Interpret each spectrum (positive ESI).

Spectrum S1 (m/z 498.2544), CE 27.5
strong (>30%): 129.055 [C6H9O3+] 227.127 [C12H19O4+] 301.164 [C15H25O6+]
medium (5-30%): 55.055 [C4H7+] 67.055 [C5H7+] 79.055 [C6H7+] 81.034 [C5H5O+] 116.047 125.096 [C8H13O+] 157.086 [C8H13O3+]
Assignment: Ion C21H40NO12+, likely [M+NH4]+ of C21H36O12; structure open. Estimated probability 0.81.

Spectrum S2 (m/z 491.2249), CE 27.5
strong (>30%): 491.223 [C24H36NaO9+ (precursor)]
medium (5-30%): 473.214 [C24H34NaO8+ (loss of H2O)]
weak (<5%): 55.055 [C4H7+] 67.055 [C5H7+] 79.055 [C6H7+] 81.070 [C6H9+] 91.054 [C7H7+] 105.031 [C5H6NaO+] 109.101 [C8H13+] 317.208 [C18H30NaO3+]
Assignment: Ion C24H36NaO9+, likely [M+Na]+ of C24H36O9; structure open. Estimated probability 0.86.

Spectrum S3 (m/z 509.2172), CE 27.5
strong (>30%): 107.049 [C7H7O+] 137.059 [C8H9O2+] 151.075 [C9H11O2+] 161.059 [C10H9O2+] 189.091 [C12H13O2+] 207.101 [C12H15O3+]
medium (5-30%): 91.055 [C7H7+] 161.096 [C11H13O+] 175.075 [C11H11O2+] 195.101 [C11H15O3+]
Assignment: Ion C29H33O8+, likely [M+H]+ of C29H32O8; structure open. Estimated probability 0.80.

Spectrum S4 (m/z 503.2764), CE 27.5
strong (>30%): 81.070 [C6H9+] 98.984 [H4O4P+] 123.080 [C8H11O+] 135.080 [C9H11O+] 179.143 [C12H19O+] 331.263 [C22H35O2+] 405.299 [C25H41O4+ (loss of H3PO4)] 503.276 [C25H44O8P+ (precursor)]
medium (5-30%): 67.055 [C5H7+] 109.065 [C7H9O+]
Assignment: Tentative composition C25H44O8P+. Estimated probability 0.56.

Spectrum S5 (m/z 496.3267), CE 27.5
strong (>30%): 147.044 [C9H7O2+] 175.039 [C10H7O3+] 207.065 [C11H11O4+]
medium (5-30%): 91.055 [C7H7+] 119.049 [C8H7O+] 160.015 164.046 179.070 [C10H11O3+] 192.042 [C10H8O4+•]
weak (<5%): 178.026
Assignment: Tentative composition C27H46NO7+. Likely class: Cinnamic acids and derivatives. Estimated probability 0.81.

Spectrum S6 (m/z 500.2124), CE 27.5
strong (>30%): 137.060 [C8H9O2+]
weak (<5%): 122.036
Assignment: [M+NH4]+ of C23H30O11; a weak lead is COc1cc(C(CO)C(O)c2ccc(OC3OC(CO)C(O)C(O)C3O)c(OC)c2)ccc1O or something close to it. Estimated probability 0.50.
Candidates for C23H30O11 [M+NH4]+, with the chance of each: Hovetrichoside A, COc1cc(C(CO)C(OC2OC(CO)C(O)C(O)C2O)c2ccc(O)c(OC)c2)ccc1O 0.12 | COc1cc(C(CO)C(O)c2ccc(OC3OC(CO)C(O)C(O)C3O)c(OC)c2)ccc1O 0.11 | none of these 0.77

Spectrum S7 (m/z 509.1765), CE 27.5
strong (>30%): 311.102 [C17H15N2O4+] 329.113 [C17H17N2O5+] 347.123 [C17H19N2O6+]
medium (5-30%): 213.065 [C12H9N2O2+] 227.082 [C13H11N2O2+] 255.076 [C14H11N2O3+] 255.112 [C15H15N2O2+] 269.092 [C15H13N2O3+] 283.107 [C16H15N2O3+] 293.091
Assignment: Ion C23H29N2O11+, likely [M+H]+ of C23H28N2O11; structure open. Estimated probability 0.75.

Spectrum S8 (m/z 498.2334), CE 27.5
strong (>30%): 137.060 [C8H9O2+] 165.091 [C10H13O2+] 177.091 [C11H13O2+] 283.154 [C15H23O5+] 301.141
medium (5-30%): 85.029 [C4H5O2+] 91.054 [C7H7+] 105.070 [C8H9+] 149.059 [C9H9O2+] 269.116 [C17H17O3+]
Assignment: Ion C24H36NO10+, likely [M+NH4]+ of C24H32O10; structure open. Estimated probability 0.73.
Candidates for C24H32O10 [M+NH4]+, with the chance of each: CC1CCCC(=O)CCCC=Cc2cc(OC3OC(CO)C(O)C(O)C3O)cc(O)c2C(=O)O1 0.13 | none of these 0.87

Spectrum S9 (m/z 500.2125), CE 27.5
strong (>30%): 137.060 [C8H9O2+]
weak (<5%): 122.036 163.075
Assignment: [M+NH4]+ of C23H30O11; a weak lead is COc1cc(C(CO)C(O)c2ccc(OC3OC(CO)C(O)C(O)C3O)c(OC)c2)ccc1O or something close to it. Estimated probability 0.50.
Candidates for C23H30O11 [M+NH4]+, with the chance of each: Hovetrichoside A, COc1cc(C(CO)C(OC2OC(CO)C(O)C(O)C2O)c2ccc(O)c(OC)c2)ccc1O 0.12 | COc1cc(C(CO)C(O)c2ccc(OC3OC(CO)C(O)C(O)C3O)c(OC)c2)ccc1O 0.11 | none of these 0.77

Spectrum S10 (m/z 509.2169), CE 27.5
strong (>30%): 107.049 [C7H7O+] 137.060 [C8H9O2+] 151.075 [C9H11O2+] 195.102 [C11H15O3+]
medium (5-30%): 91.055 [C7H7+] 121.065 [C8H9O+] 161.060 [C10H9O2+] 235.075 [C16H11O2+] 267.101 [C17H15O3+] 449.194
Assignment: Tentative composition C29H33O8+. Estimated probability 0.84.

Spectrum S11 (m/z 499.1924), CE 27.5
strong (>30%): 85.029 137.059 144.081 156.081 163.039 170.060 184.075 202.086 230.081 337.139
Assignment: Losses from the precursor: C6H10O5 to 337.139. Small ions: 156.081 C11H10N+, 144.081 C10H10N+, 85.029 C4H5O2+. Ranked ion formulas (unconfirmed): C22H31N2O11+, score 0.50.

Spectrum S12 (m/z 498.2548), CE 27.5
strong (>30%): 209.117 [C12H17O3+] 283.154
medium (5-30%): 67.055 [C5H7+] 79.055 [C6H7+] 81.070 [C6H9+] 93.070 [C7H9+] 111.044 [C6H7O2+] 135.117 [C10H15+] 145.101 [C11H13+] 163.112 [C11H15O+]
Assignment: Ion C21H40NO12+, likely [M+NH4]+ of C21H36O12; structure open. Estimated probability 0.98.

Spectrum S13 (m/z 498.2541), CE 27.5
strong (>30%): 55.055 [C4H7+] 67.055 [C5H7+] 79.055 [C6H7+] 81.034 [C5H5O+] 81.070 [C6H9+] 93.070 [C7H9+] 107.049 [C7H7O+] 109.101 [C8H13+] 163.112 [C11H15O+] 229.143 [C12H21O4+]
Assignment: Ion C21H40NO12+, likely [M+NH4]+ of C21H36O12; structure open. Estimated probability 0.79.

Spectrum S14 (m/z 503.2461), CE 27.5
strong (>30%): 503.246 [C22H40NaO11+ (precursor)]
weak (<5%): 70.041 81.070 [C6H9+] 85.029 [C4H5O2+] 105.070 [C8H9+] 137.060 [C8H9O2+] 203.052 [C6H12NaO6+] 259.079 [C9H16NaO7+] 341.193 [C16H30NaO6+] 471.220 [C21H36NaO10+ (loss of CH4O)]
Assignment: Tentative composition C22H40NaO11+. Estimated probability 0.68.
Candidates for C22H40O11 [M+Na]+, with the chance of each: CCCCCCCCCCOC1OC(CO)C(OC2OC(CO)C(O)C(O)C2O)=C(O)C1O 0.05 | CCCCCCCCCCOC1OC(CO)=C(OC2OC(CO)C(O)C(O)C2O)C(O)C1O 0.03 | C=CCCCCCCCCOC1OC(CO)C(OC2OC(CO)C(O)C(O)C2O)C(O)C1O 0.03 | none of these 0.89

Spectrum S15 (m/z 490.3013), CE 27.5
strong (>30%): 67.055 [C5H7+] 79.055 [C6H7+] 81.070 [C6H9+] 91.055 [C7H7+] 93.070 [C7H9+] 105.070 [C8H9+] 275.200 293.211 [C18H29O3+]
medium (5-30%): 81.034 [C5H5O+] 119.086 [C9H11+]
Assignment: Tentative composition C24H44NO9+. Estimated probability 0.64.

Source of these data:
Species named by the depositors: Cycas revoluta
Instrument: Q Exactive
Study: Reference metabolome of Cycas revoluta, several tissues, redundant spectra removed
